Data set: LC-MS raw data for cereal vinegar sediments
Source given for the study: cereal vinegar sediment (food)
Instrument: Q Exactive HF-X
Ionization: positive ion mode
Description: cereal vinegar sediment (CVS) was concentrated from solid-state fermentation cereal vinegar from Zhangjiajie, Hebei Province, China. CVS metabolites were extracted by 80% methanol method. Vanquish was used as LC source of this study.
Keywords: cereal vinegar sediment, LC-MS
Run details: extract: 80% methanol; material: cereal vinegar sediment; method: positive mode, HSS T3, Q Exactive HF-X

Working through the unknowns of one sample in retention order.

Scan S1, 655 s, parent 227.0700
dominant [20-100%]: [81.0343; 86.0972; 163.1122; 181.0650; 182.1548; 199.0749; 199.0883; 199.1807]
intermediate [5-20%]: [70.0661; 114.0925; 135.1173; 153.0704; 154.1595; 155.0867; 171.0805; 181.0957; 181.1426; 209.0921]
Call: Precursor loses CO to 199.0749, CH2O2 to 181.0650, C2H2O3 to 153.0704. Low-mass fragments fit 155.0867 C12H11+, 86.0972 C5H12N+, 81.0343 C5H5O+, 70.0661 C4H8N+.

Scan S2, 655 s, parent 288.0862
dominant [20-100%]: [163.0759 [C10H11O2+]; 202.0871 [C12H12NO2+ (C3H2O3 lost)]; 228.1023; 242.0822 [C14H12NO3+ (CH2O2 lost)]; 242.1161; 246.1136; 260.1296; 270.0772 [C15H12NO4+ (H2O lost)]; 270.1130; 288.0886 [C15H14NO5+ precursor]]
intermediate [5-20%]: [69.0710 [C5H9+]; 81.0343 [C5H5O+]; 86.0976; 108.0449 [C6H6NO+]; 126.0556 [C6H8NO2+]; 201.0788 [C12H11NO2+•]; 232.0978 [C13H14NO3+ (C2O2 lost)]; 260.0996]
Call: Tentative composition C15H14NO5+. The call may need more than this one scan.

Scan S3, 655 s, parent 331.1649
dominant [20-100%]: [86.0973 [C5H12N+]; 136.0998 [C8H12N2+•]; 137.1080 [C8H13N2+]; 313.1559 [C18H21N2O3+ (H2O lost)]; 313.2132; 331.1653 [C18H23N2O4+ precursor]]
intermediate [5-20%]: [69.0705 [C5H9+]; 81.0342 [C5H5O+]; 105.0706 [C8H9+]; 106.0502 [C3H8NO3+]; 179.1186 [C10H15N2O+]; 189.0549 [C11H9O3+]; 271.0594; 285.1257 [C16H17N2O3+ (C2H6O lost)]; 286.1021; 313.1208; 314.1032; 316.0905]
Call: Tentative composition C18H23N2O4+.

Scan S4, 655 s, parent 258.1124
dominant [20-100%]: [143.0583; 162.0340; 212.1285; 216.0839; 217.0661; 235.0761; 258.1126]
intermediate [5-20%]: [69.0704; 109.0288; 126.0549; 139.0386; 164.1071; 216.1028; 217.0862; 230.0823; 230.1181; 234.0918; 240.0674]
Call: Tentative composition C15H16NO3+.

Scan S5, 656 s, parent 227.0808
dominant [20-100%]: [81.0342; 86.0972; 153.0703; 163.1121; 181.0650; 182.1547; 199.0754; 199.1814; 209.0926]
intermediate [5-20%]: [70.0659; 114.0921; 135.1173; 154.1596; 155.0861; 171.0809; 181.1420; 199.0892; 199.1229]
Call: Low-mass fragments fit 155.0861 C12H11+, 114.0921 C6H12NO+, 86.0972 C5H12N+, 81.0342 C5H5O+, 70.0659 C4H8N+.

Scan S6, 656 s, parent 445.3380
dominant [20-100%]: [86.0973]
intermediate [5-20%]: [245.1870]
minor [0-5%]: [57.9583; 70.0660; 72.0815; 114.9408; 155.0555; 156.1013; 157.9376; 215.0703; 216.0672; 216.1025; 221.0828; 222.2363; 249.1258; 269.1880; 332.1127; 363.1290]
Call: Low-mass fragments fit 86.0973 C5H12N+. Ranked ion formulas (unconfirmed): C22H45N4O5+, score 0.21.

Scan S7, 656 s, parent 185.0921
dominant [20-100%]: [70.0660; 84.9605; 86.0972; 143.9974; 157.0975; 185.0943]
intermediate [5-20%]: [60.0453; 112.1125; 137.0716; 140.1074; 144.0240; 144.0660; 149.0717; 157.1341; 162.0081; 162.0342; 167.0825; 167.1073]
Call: The ion is C8H13N2O3+.

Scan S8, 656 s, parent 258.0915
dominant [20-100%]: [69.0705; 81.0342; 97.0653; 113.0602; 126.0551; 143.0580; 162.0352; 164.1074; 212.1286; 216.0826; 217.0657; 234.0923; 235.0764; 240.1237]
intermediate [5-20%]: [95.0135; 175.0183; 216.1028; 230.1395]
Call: Likely metal adduct ion.
